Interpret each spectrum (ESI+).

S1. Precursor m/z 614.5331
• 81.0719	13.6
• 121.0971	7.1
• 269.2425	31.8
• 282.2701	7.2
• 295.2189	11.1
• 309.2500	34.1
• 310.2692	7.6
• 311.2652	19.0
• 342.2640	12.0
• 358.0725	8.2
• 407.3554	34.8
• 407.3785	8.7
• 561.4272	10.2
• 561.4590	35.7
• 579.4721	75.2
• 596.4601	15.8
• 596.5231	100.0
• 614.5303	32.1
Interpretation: Neutral losses: H2O to 596.5231. Small ions: 81.0719 C6H9+. tR 575 s.

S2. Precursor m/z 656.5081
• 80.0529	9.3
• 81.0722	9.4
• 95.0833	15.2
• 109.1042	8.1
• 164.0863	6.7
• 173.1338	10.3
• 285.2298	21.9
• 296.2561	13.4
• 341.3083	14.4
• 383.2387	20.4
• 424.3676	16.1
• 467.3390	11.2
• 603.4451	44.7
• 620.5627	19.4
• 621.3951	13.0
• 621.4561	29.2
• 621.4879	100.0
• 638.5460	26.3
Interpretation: Ion formula C37H70NO8+; adduct and structure open. A better scan would help confirm this. tR 575 s.

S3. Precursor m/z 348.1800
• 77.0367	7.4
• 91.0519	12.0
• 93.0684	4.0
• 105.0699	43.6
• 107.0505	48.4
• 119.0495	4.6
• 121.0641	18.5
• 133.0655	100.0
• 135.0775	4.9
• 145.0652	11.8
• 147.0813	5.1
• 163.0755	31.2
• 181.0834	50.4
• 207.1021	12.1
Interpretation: Likely formula C19H22O5 ([M+NH4]+, ion C19H26NO5+). Confidence 0.74. tR 575 s.
Fragment ions: m/z 207.1021 C12H15O3+ (loss of C7H11NO2) | m/z 163.0755 C10H11O2+ (loss of C9H15NO3) | m/z 147.0813 C10H11O+ | m/z 145.0652 C10H9O+ | m/z 133.0655 C9H9O+ | m/z 121.0641 C8H9O+ | m/z 119.0495 C8H7O+ | m/z 107.0505 C7H7O+ | m/z 105.0699 C8H9+ | m/z 93.0684 C7H9+
Possible structures for C19H22O5 [M+NH4]+ (probability): OCC(O)COc1ccc(Cc2ccc(OCC3CO3)cc2)cc1: 14% | OCC(O)COc1ccccc1Cc1ccccc1OCC1CO1: 6% | OCC(O)COc1ccccc1Cc1ccc(OCC2CO2)cc1: 5% | other: 75%

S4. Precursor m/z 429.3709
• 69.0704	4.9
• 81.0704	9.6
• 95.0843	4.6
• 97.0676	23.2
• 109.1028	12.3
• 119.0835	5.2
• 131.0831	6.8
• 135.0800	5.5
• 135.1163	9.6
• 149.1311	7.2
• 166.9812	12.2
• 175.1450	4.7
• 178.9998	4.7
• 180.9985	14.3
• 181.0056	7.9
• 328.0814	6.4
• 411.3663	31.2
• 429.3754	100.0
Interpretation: Ion formula probably C29H49O2+. Confidence 0.83. tR 575 s.
Fragment ions: m/z 429.3754 C29H49O2+ precursor | m/z 411.3663 C29H47O+ (loss of H2O) | m/z 149.1311 C11H17+ | m/z 135.1163 C10H15+ | m/z 135.0800 C9H11O+ | m/z 109.1028 C8H13+ | m/z 95.0843 C7H11+ | m/z 81.0704 C6H9+ | m/z 69.0704 C5H9+

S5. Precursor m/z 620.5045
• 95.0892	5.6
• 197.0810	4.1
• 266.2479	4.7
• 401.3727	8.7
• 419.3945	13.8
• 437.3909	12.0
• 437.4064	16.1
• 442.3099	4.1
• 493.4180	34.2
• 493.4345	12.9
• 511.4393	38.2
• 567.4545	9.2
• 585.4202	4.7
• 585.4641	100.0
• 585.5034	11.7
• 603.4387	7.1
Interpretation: Formula candidates: C34H71NO6P+, score 0.32. Neutral losses: H2O + NH3 to 585.4641. tR 576 s.

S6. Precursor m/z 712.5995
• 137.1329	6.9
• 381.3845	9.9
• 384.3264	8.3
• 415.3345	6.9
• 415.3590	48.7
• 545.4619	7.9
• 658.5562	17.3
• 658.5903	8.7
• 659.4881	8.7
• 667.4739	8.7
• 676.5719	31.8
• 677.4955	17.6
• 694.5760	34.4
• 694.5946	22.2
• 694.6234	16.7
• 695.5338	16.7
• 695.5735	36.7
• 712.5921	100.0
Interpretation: Neutral losses: NH3 to 695.5735, H2O to 694.5946. tR 576 s.

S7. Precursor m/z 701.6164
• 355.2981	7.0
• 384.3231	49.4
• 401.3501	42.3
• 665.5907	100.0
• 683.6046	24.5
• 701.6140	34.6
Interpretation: Ion formula probably C44H81N2O4+. Likely class: Fatty Acyls. Confidence 0.83. tR 577 s.
Fragment ions: m/z 701.6140 C44H81N2O4+ precursor | m/z 683.6046 C44H79N2O3+ (loss of H2O)

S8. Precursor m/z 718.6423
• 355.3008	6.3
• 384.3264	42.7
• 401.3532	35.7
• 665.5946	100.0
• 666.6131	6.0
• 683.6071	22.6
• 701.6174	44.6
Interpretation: Likely formula C44H80N2O4 ([M+NH4]+, ion C44H84N3O4+). Confidence 0.72. tR 577 s.
Fragment ions: m/z 701.6174 C44H81N2O4+ (loss of NH3) | m/z 683.6071 C44H79N2O3+ (loss of H2O + NH3) | m/z 666.6131 C40H80N3O4+ (loss of C4H4) | m/z 665.5946 C44H77N2O2+ (loss of 2 H2O + NH3) | m/z 401.3532 C26H45N2O+ | m/z 355.3008 C25H39O+
Possible structures for C44H80N2O4 [M+NH4]+ (probability): CCCCCCC(O)CCCCCCCCCCC(=O)NCc1cccc(CNC(=O)CCCCCCCCCCC(O)CCCCCC)c1: 30% | CCCCCCC(O)CCCCCCCCCCC(=O)NCc1ccc(CNC(=O)CCCCCCCCCCC(O)CCCCCC)cc1: 8% | other: 62%

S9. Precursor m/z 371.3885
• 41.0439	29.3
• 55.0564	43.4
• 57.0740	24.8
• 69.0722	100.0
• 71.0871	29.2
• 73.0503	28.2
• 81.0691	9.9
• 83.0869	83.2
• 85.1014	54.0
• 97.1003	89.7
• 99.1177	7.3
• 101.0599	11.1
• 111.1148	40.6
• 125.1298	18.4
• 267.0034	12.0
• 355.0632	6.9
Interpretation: Ion formula C24H51O2+; adduct and structure open. A better scan would help confirm this. tR 577 s.

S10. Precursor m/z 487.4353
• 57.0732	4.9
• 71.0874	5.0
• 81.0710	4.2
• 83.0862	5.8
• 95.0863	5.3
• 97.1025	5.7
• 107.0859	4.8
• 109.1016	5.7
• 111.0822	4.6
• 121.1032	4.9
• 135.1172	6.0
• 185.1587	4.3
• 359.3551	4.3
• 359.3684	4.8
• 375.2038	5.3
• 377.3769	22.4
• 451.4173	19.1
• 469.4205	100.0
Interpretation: Ion formula C29H59O5+; adduct and structure open. tR 577 s.

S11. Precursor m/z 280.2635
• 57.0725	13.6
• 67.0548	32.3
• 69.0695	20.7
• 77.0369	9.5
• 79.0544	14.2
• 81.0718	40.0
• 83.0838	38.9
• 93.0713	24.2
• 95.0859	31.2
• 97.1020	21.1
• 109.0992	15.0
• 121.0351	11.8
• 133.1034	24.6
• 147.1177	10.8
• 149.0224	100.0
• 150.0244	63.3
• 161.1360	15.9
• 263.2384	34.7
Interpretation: Ion formula probably C18H34NO+. Some main peaks are unassigned, so the spectrum may be mixed. tR 578 s.

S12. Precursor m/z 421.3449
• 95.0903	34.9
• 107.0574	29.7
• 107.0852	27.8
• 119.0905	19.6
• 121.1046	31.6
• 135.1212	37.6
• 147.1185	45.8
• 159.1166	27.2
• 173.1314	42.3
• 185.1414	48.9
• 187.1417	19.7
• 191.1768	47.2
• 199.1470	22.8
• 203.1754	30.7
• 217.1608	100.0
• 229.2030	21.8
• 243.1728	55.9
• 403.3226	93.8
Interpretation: Ion formula C30H45O+; adduct and structure open. A better scan would help confirm this. tR 578 s.

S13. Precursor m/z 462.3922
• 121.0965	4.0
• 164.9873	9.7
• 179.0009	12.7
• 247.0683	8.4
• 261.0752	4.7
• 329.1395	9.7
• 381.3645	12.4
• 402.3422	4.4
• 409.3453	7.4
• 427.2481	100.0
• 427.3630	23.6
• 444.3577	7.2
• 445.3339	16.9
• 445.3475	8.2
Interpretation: Ion formula probably C29H52NO3+. This ion alone may not settle the call. Some main peaks are unassigned, so the spectrum may be mixed. tR 578 s.

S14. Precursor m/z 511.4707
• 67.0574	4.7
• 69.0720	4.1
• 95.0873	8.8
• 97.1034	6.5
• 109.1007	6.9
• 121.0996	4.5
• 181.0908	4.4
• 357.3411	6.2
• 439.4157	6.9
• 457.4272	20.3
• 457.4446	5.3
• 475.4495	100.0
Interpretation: Ion formula probably C32H63O4+. Confidence 0.61. tR 578 s.
Fragment ions: m/z 475.4495 C32H59O2+ (loss of 2 H2O) | m/z 457.4446 C32H57O+ (loss of 3 H2O) | m/z 457.4272 C28H57O4+ (loss of C4H6) | m/z 439.4157 C28H55O3+ (loss of C4H8O) | m/z 357.3411 C22H45O3+ (loss of C10H18O) | m/z 109.1007 C8H13+ | m/z 95.0873 C7H11+

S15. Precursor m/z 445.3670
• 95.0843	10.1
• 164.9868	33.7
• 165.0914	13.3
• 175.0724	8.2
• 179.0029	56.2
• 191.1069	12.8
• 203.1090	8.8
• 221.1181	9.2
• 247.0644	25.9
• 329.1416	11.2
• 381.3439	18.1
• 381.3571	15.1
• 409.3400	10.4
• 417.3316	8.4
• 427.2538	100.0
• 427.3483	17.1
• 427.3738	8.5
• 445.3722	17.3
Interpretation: Ion formula probably C29H49O3+. A better scan would help confirm this. Some main peaks are unassigned, so the spectrum may be mixed. tR 579 s.

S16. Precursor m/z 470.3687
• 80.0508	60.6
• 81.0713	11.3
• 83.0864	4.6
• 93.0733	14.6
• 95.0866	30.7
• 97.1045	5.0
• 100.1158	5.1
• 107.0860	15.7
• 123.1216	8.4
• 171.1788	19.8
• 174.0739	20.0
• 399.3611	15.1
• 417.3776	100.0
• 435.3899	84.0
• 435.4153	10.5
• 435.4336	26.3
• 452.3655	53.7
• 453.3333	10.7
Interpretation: Small ions: 95.0866 C7H11+, 81.0713 C6H9+, 80.0508 C5H6N+. tR 579 s.

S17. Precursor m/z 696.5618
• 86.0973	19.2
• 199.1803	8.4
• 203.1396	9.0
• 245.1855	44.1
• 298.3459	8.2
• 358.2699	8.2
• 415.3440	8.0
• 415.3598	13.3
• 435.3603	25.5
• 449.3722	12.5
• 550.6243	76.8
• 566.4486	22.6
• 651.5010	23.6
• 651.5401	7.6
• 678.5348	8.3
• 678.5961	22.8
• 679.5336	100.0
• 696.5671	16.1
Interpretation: Likely formula C38H70N4O6 ([M+NH4]+, ion C38H74N5O6+). A better scan would help confirm this. Confidence 0.73. tR 579 s.
Fragment ions: m/z 696.5671 C38H74N5O6+ precursor | m/z 679.5336 C38H71N4O6+ (loss of NH3) | m/z 651.5401 C37H71N4O5+ (loss of CH3NO) | m/z 651.5010 C36H67N4O6+ (loss of C2H7N) | m/z 415.3598 C28H47O2+ | m/z 415.3440 C24H47O5+ | m/z 358.2699 C18H36N3O4+ | m/z 298.3459 C20H44N+ | m/z 245.1855 C12H25N2O3+ | m/z 203.1396 C9H19N2O3+ | m/z 199.1803 C11H23N2O+ | m/z 86.0973 C5H12N+

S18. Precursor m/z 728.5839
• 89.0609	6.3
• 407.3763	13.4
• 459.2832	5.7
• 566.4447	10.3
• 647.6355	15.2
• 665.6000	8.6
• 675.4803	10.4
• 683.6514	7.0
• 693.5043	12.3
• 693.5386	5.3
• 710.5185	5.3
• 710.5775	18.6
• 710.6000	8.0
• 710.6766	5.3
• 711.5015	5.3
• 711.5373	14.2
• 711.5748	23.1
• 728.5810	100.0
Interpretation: Neutral losses: H2O to 710.5775. Small ions: 89.0609 C4H9O2+. Commonly read as 89.0609 (polyethylene glycol unit), though other structures fit. tR 579 s.

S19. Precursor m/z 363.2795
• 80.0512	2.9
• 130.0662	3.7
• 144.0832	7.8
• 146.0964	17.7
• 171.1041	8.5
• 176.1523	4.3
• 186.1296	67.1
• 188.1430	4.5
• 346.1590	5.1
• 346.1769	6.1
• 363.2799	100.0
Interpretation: Tentatively Bis(2,6-diisopropylphenyl)carbodiimide, CC(C)c1cccc(C(C)C)c1N=C=Nc1c(C(C)C)cccc1C(C)C or a related isomer (C25H34N2, [M+H]+). Confidence 0.62. tR 580 s.
Fragment ions: m/z 363.2799 C25H35N2+ precursor | m/z 188.1430 C13H18N+ (loss of C12H17N) | m/z 186.1296 C13H16N+ (loss of C12H19N) | m/z 146.0964 C10H12N+ | m/z 130.0662 C9H8N+ | m/z 80.0512 C5H6N+
Possible structures for C25H34N2 [M+H]+ (probability): Bis(2,6-diisopropylphenyl)carbodiimide, CC(C)c1cccc(C(C)C)c1N=C=Nc1c(C(C)C)cccc1C(C)C: 34% | N,N'-bis[2,3-di(propan-2-yl)phenyl]methanediimine, CC(C)c1cccc(N=C=Nc2cccc(C(C)C)c2C(C)C)c1C(C)C: 4% | CC(C)c1ccc(N=C=Nc2c(C(C)C)cccc2C(C)C)c(C(C)C)c1: 4% | other: 58%

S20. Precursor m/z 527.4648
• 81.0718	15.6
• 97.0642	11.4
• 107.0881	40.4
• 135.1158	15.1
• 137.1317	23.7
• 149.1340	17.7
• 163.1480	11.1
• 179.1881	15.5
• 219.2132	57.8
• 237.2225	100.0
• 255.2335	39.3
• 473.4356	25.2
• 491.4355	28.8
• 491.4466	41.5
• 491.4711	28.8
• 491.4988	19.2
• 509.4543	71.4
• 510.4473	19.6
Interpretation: Ion formula probably C32H63O5+. A better scan would help confirm this. Confidence 0.79. tR 581 s.
Fragment ions: m/z 509.4543 C32H61O4+ (loss of H2O) | m/z 491.4466 C32H59O3+ (loss of 2 H2O) | m/z 473.4356 C32H57O2+ (loss of 3 H2O) | m/z 255.2335 C16H31O2+ | m/z 237.2225 C16H29O+ | m/z 219.2132 C16H27+ | m/z 163.1480 C12H19+ | m/z 149.1340 C11H17+ | m/z 137.1317 C10H17+ | m/z 135.1158 C10H15+ | m/z 97.0642 C6H9O+ | m/z 81.0718 C6H9+
Possible structures for C32H62O5 [M+H]+ (probability): 16-hydroxyhexadecanoyl 16-hydroxyhexadecanoate, O=C(CCCCCCCCCCCCCCCO)OC(=O)CCCCCCCCCCCCCCCO: 7% | 16-(16-hydroxyhexadecanoyloxy)hexadecanoic acid, O=C(O)CCCCCCCCCCCCCCCOC(=O)CCCCCCCCCCCCCCCO: 5% | other: 88%

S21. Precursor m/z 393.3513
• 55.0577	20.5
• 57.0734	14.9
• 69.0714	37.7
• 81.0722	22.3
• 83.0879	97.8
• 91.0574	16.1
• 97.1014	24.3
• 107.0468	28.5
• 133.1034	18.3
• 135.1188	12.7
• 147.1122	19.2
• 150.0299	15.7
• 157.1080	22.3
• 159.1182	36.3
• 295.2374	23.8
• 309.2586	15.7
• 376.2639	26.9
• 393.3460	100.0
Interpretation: Small ions: 135.1188 C10H15+, 97.1014 C7H13+, 69.0714 C5H9+. tR 581 s.

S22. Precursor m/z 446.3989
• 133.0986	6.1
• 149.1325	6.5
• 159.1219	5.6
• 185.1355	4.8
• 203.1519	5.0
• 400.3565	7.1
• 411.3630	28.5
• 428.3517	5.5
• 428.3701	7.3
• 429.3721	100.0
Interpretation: Ion formula probably C29H52NO2+. Confidence 0.85. tR 581 s.
Fragment ions: m/z 429.3721 C29H49O2+ (loss of NH3) | m/z 411.3630 C29H47O+ (loss of H2O + NH3) | m/z 400.3565 C27H46NO+ (loss of C2H6O) | m/z 149.1325 C11H17+

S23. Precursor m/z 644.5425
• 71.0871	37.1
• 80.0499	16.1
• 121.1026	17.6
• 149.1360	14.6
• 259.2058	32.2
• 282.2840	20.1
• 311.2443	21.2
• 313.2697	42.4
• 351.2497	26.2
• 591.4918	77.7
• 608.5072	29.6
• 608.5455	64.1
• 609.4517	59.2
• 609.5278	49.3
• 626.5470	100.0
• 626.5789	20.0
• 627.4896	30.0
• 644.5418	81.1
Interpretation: Small ions: 121.1026 C9H13+, 71.0871 C5H11+. tR 581 s.

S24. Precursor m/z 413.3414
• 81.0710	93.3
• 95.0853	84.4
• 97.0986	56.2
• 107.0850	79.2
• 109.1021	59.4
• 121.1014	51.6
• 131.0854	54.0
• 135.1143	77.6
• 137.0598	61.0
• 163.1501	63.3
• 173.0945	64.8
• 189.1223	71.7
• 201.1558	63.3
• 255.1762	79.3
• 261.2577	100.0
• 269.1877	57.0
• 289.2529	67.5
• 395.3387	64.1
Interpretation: Formula candidates: C28H45O2+, score 0.65. If C28H45O2+: fragment formulas: 289.2529 C20H33O+, 269.1877 C19H25O+, 261.2577 C19H33+, 255.1762 C18H23O+, 163.1501 C12H19+, 137.0598 C8H9O2+, 131.0854 C10H11+, 121.1014 C9H13+, 109.1021 C8H13+, 107.0850 C8H11+, 95.0853 C7H11+, 81.0710 C6H9+. tR 582 s.

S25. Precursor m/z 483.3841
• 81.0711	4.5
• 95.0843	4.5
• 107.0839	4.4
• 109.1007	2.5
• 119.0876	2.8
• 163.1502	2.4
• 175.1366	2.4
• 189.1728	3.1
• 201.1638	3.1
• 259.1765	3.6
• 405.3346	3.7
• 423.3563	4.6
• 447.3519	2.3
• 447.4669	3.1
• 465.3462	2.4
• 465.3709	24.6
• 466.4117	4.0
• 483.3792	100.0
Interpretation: Ion formula probably C32H51O3+. Confidence 0.57. tR 582 s.
Fragment ions: m/z 483.3792 C32H51O3+ precursor | m/z 465.3709 C32H49O2+ (loss of H2O) | m/z 405.3346 C26H45O3+ (loss of C6H6) | m/z 201.1638 C15H21+ | m/z 163.1502 C12H19+ | m/z 119.0876 C9H11+ | m/z 109.1007 C8H13+ | m/z 95.0843 C7H11+ | m/z 81.0711 C6H9+

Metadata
Acquired on: TripleTOF 5600
Study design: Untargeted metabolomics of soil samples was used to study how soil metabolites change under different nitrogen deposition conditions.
Run details: method: positive mode, TripleTOF 5600; run type: pooled QC
Dataset: Nitrogen deposition soil samples
